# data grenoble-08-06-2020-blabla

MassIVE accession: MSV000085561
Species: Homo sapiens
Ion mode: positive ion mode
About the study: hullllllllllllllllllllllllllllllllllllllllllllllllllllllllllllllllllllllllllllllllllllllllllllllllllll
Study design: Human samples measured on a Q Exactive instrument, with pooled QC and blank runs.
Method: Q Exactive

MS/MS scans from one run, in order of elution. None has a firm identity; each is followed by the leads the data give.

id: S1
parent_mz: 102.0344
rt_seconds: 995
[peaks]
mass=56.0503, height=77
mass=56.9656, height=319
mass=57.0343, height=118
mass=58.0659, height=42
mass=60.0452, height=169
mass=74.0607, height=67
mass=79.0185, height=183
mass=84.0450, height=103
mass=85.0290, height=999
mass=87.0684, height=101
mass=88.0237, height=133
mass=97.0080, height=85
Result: Formula: undetermined. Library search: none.

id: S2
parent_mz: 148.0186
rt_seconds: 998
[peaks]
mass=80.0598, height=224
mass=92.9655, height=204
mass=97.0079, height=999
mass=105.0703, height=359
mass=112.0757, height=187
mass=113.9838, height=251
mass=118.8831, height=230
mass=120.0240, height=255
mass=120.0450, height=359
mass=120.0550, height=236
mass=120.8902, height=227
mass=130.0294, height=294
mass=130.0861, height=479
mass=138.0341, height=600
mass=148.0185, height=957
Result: Precursor loses CO to 120.0240. Formula: undetermined. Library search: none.

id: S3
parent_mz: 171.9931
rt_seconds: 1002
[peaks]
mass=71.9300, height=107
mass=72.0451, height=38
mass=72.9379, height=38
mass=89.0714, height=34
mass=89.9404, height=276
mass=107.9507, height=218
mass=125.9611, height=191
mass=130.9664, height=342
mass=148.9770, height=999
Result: Likely inorganic or metal-containing ion.
